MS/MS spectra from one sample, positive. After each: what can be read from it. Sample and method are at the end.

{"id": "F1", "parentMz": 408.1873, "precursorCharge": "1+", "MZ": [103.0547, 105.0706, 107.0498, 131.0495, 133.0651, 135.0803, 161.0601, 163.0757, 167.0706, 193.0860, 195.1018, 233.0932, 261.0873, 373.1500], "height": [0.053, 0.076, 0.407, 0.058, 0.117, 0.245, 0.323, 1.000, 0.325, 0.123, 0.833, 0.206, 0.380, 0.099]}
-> C17H30NO10+; most likely C17H26O10 as [M+NH4]+. No structure assigned. This scan alone may not settle the call. Confidence 0.91. RT = 0.6 min.
Ranked candidates for C17H26O10 [M+NH4]+: COc1cc(CC(O)CO)cc(OC)c1OC1OC(CO)C(O)C(O)C1O 0.47; Todatriol glucoside, COc1cc(CC(O)COC2OC(CO)C(O)C(O)C2O)cc(O)c1OC 0.09; COc1cc(CC(O)COC2OC(CO)C(O)C(O)C2O)cc(OC)c1O 0.06; not listed 0.38
Fragment ions: 103.0547 = C8H7+; 105.0706 = C8H9+; 107.0498 = C7H7O+; 131.0495 = C9H7O+; 133.0651 = C9H9O+; 135.0803 = C9H11O+; 161.0601 = C10H9O2+; 163.0757 = C10H11O2+; 167.0706 = C9H11O3+; 193.0860 = C11H13O3+; 195.1018 = C11H15O3+; 373.1500 = C17H25O9+

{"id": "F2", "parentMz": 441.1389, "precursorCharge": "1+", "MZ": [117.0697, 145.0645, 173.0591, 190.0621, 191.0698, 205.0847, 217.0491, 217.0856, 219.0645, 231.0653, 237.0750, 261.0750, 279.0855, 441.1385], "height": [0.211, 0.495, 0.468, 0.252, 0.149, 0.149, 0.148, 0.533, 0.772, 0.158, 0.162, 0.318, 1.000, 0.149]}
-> Neutral losses: C6H10O5 to 279.0855, C6H12O6 to 261.0750. Low-mass fragments fit 117.0697 C9H9+. RT = 1.5 min

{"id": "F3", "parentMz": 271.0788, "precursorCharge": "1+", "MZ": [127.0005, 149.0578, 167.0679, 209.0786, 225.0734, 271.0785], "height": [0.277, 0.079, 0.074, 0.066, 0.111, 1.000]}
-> C10H16NaO7+; most likely C10H16O7 as [M+Na]+. No structure assigned. Confidence 0.86. RT = 1.3 min.
Fragment ions: 127.0005 = C3H4NaO4+; 149.0578 = C7H10NaO2+; 167.0679 = C7H12NaO3+; 209.0786 = C9H14NaO4+; 225.0734 = C9H14NaO5+; 271.0785 = C10H16NaO7+ (precursor)

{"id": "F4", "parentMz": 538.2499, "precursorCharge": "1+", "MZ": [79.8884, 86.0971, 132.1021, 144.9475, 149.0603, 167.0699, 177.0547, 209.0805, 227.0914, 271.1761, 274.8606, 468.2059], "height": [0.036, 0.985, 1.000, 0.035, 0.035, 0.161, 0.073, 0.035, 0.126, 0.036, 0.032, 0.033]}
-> Best ion formula, uncertain: C23H40NO13+. Confidence 0.77. RT = 0.4 min.
Fragment ions: 86.0971 = C5H12N+; 132.1021 = C6H14NO2+; 167.0699 = C9H11O3+; 177.0547 = C10H9O3+; 227.0914 = C11H15O5+

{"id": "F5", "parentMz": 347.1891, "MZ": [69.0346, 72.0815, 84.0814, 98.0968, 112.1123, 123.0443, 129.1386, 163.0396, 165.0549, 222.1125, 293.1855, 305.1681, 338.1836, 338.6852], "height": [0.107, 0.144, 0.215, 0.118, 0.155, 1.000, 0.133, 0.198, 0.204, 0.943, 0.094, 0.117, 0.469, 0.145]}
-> Low-mass fragments fit 129.1386 C7H17N2+, 123.0443 C7H7O2+, 112.1123 C7H14N+, 98.0968 C6H12N+, 84.0814 C5H10N+, 72.0815 C4H10N+. Often a marker: 84.0814 (lysine or pipecolate immonium); isomers are possible. RT = 0.7 min

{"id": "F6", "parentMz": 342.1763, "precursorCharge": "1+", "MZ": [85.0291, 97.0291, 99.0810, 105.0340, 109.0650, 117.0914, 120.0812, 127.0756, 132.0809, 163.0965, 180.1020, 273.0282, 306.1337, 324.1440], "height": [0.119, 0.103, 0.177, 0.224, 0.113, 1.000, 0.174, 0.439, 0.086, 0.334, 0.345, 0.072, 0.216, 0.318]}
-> The ion is C13H28NO9+. This scan alone may not settle the call. Confidence 0.93. RT = 1.0 min.
Fragment ions: 85.0291 = C4H5O2+; 97.0291 = C5H5O2+; 99.0810 = C6H11O+; 105.0340 = C7H5O+; 109.0650 = C7H9O+; 117.0914 = C6H13O2+; 127.0756 = C7H11O2+; 163.0965 = C7H15O4+; 180.1020 = C10H14NO2+

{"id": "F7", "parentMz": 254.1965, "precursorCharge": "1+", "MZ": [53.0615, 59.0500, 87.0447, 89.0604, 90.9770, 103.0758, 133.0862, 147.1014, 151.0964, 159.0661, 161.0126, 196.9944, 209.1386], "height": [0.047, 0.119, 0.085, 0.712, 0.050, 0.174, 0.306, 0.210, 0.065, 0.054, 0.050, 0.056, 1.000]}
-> C11H28NO5+; most likely C11H24O5 as [M+NH4]+. No structure assigned. Confidence 0.75. RT = 0.8 min.
Ranked candidates for C11H24O5 [M+NH4]+: 1-[2-[2-(2-ethoxyethoxy)ethoxy]ethoxy]-2-methoxyethane, CCOCCOCCOCCOCCOC 0.21; not listed 0.79
Fragment ions: 59.0500 = C3H7O+; 87.0447 = C4H7O2+; 89.0604 = C4H9O2+; 103.0758 = C5H11O2+; 133.0862 = C6H13O3+; 151.0964 = C6H15O4+; 209.1386 = C9H21O5+

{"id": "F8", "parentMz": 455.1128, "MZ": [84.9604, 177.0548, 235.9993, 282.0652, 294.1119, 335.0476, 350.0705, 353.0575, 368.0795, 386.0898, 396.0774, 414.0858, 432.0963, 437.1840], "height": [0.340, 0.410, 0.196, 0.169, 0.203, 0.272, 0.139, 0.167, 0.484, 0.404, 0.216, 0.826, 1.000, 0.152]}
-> No annotation. RT = 1.5 min

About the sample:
Organism: Solanum tuberosum
Instrument: Orbitrap
Extract: methanol with 1% acetic acid
Material: tuber skin (periderm)
